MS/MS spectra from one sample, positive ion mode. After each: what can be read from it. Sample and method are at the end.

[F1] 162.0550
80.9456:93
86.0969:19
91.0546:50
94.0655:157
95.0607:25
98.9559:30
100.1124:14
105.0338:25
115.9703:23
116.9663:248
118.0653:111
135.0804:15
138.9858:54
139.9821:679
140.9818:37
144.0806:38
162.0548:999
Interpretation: Ion formula C9H8NO2+; adduct and structure open. May be an in-source fragment. RT 87 s.

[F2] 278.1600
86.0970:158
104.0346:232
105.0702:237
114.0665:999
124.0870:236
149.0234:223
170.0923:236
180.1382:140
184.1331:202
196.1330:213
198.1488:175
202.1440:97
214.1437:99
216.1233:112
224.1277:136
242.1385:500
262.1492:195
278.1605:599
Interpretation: Mass differences fit 2 H2O to 242.1385, 3 H2O to 224.1277. Fragments with one fitting formula: 170.0923 C7H12N3O2+, 124.0870 C6H10N3+, 114.0665 C4H8N3O+, 104.0346 C3H6NO3+, 86.0970 C5H12N+. RT 90 s.

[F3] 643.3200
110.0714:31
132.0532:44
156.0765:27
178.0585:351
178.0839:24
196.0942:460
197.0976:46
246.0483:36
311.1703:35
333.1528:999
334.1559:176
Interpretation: Ion C28H44N8NaO8+, likely [2M+Na]+ of C14H22N4O4; structure open. This ion alone may not settle the call. Estimated probability 0.83. RT 95 s.
Fragment ions: 132.0532: C5H7N3Na+ | 178.0585: C6H9N3NaO2+

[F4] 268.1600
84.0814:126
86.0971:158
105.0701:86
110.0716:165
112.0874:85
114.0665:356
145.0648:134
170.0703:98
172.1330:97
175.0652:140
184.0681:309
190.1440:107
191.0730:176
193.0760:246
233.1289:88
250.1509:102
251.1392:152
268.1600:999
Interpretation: Mass differences fit H2O to 250.1509. Fragments with one fitting formula: 112.0874 C5H10N3+, 110.0716 C5H8N3+, 86.0971 C5H12N+, 84.0814 C5H10N+. RT 96 s.

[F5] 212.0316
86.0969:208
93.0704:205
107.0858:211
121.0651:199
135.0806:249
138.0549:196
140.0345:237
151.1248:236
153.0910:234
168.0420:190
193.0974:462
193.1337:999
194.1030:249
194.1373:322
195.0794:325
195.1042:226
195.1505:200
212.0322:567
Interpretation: Ion formula C10H7NNaO3+; adduct and structure open. This ion alone may not settle the call. Some main peaks are unassigned, so the spectrum may be mixed. RT 86 s.

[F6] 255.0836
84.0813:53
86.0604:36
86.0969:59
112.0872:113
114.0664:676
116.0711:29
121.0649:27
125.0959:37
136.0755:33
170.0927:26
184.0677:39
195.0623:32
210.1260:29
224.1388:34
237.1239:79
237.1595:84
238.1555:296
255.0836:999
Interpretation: Fragments with one fitting formula: 114.0664 C4H8N3O+, 112.0872 C5H10N3+, 86.0604 C4H8NO+. RT 88 s.

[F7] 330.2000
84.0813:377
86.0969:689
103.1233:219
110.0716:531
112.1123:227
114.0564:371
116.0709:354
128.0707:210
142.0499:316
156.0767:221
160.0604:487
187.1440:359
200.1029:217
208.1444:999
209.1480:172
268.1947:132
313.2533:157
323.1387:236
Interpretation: Fragments with one fitting formula: 128.0707 C6H10NO2+, 116.0709 C5H10NO2+, 112.1123 C7H14N+, 110.0716 C5H8N3+, 103.1233 C5H15N2+, 86.0969 C5H12N+, 84.0813 C5H10N+. RT 93 s.

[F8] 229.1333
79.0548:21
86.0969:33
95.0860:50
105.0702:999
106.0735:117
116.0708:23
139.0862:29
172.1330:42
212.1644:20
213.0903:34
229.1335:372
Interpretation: Tentative composition C14H17N2O+. Estimated probability 0.53. RT 92 s.
Fragment ions: 95.0860: C7H11+ | 105.0702: C8H9+ | 229.1335: C14H17N2O+ (precursor)

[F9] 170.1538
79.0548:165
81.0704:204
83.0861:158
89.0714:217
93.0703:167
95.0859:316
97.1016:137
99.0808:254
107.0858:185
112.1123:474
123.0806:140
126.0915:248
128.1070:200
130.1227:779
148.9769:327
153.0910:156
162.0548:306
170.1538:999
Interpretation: Ion C10H20NO+, likely [M+H]+ of C10H19NO; structure open. Estimated probability 0.74. RT 89 s.
Fragment ions: 79.0548: C6H7+ (loss of C4H13NO) | 81.0704: C6H9+ (loss of C4H11NO) | 83.0861: C6H11+ (loss of C4H9NO) | 93.0703: C7H9+ (loss of C3H11NO) | 95.0859: C7H11+ (loss of C3H9NO) | 97.1016: C7H13+ (loss of C3H7NO) | 99.0808: C6H11O+ (loss of C4H9N) | 107.0858: C8H11+ (loss of C2H9NO) | 112.1123: C7H14N+ (loss of C3H6O) | 126.0915: C7H12NO+ (loss of C3H8) | 128.1070: C7H14NO+ (loss of C3H6) | 130.1227: C7H16NO+ (loss of C3H4) | 170.1538: C10H20NO+ (precursor)

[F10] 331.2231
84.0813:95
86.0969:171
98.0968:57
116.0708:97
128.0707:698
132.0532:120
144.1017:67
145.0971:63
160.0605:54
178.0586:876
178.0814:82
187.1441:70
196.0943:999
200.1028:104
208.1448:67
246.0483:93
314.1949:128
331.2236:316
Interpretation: Tentative composition C16H31N2O5+. This spectrum alone may not be enough to confirm it. Estimated probability 0.73. RT 90 s.
Ranked candidates for C16H30N2O5 [M+H]+: NC(CCCCNC(=O)CCCCCCCCC(=O)O)C(=O)O (in silico), p=7% | NCCCCC(NC(=O)CCCCCCCCC(=O)O)C(=O)O (in silico), p=5% | none of these, p=88%
Fragment ions: 84.0813: C5H10N+ | 86.0969: C5H12N+ | 98.0968: C6H12N+ | 116.0708: C5H10NO2+ | 128.0707: C6H10NO2+ | 144.1017: C7H14NO2+ | 145.0971: C6H13N2O2+ | 160.0605: C6H10NO4+ | 187.1441: C9H19N2O2+ | 331.2236: C16H31N2O5+ (precursor)

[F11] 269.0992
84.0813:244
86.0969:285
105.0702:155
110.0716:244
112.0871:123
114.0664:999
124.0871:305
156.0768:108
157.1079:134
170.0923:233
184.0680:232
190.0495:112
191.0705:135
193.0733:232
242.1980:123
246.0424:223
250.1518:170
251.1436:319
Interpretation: Fragments with one fitting formula: 170.0923 C7H12N3O2+, 156.0768 C6H10N3O2+, 124.0871 C6H10N3+, 114.0664 C4H8N3O+, 112.0871 C5H10N3+, 110.0716 C5H8N3+, 105.0702 C8H9+. RT 91 s.

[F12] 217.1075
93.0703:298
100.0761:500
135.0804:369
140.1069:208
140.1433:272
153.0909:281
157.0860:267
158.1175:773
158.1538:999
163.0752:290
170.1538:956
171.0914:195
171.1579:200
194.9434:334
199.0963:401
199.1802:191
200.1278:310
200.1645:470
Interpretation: Mass differences fit H2O to 199.0963, 3 H2O to 163.0752, C2H4O2 to 157.0860, CH2O2 + H2O to 153.0909. Fragments with one fitting formula: 171.0914 C11H11N2+, 157.0860 C8H13O3+, 140.1069 C8H14NO+, 100.0761 C5H10NO+, 93.0703 C7H9+. RT 88 s.

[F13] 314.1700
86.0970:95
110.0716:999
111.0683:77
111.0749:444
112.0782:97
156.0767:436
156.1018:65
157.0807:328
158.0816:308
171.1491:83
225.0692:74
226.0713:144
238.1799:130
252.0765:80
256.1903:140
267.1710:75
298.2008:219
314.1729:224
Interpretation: Fragments with one fitting formula: 158.0816 C7H12NO3+, 156.0767 C6H10N3O2+, 110.0716 C5H8N3+, 86.0970 C5H12N+. RT 93 s.

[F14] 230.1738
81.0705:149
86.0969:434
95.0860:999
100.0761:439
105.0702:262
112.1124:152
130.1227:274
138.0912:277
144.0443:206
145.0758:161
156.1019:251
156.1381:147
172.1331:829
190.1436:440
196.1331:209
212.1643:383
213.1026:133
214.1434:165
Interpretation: Mass differences fit H2O to 212.1643. Fragments with one fitting formula: 156.1019 C8H14NO2+, 130.1227 C7H16NO+, 112.1124 C7H14N+, 100.0761 C5H10NO+, 95.0860 C7H11+, 86.0969 C5H12N+, 81.0705 C6H9+. RT 96 s.

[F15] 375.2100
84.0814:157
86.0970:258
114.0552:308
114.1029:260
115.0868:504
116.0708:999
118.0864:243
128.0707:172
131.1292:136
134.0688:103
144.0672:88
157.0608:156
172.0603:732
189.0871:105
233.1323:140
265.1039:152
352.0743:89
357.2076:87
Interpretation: Fragments with one fitting formula: 157.0608 C6H9N2O3+, 131.1292 C5H15N4+, 128.0707 C6H10NO2+, 118.0864 C5H12NO2+, 116.0708 C5H10NO2+, 115.0868 C5H11N2O+, 114.1029 C5H12N3+, 114.0552 C5H8NO2+, 86.0970 C5H12N+, 84.0814 C5H10N+. RT 91 s.

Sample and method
Study organism: Homo sapiens
Acquired on: Q Exactive
Preparation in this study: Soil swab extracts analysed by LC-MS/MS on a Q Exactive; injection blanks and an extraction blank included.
Time: 14 days since placement
Health: post rupture
Treatment: corpse decomposition
Setting: pine forest
Material: soil beneath corpse left hip
Dataset: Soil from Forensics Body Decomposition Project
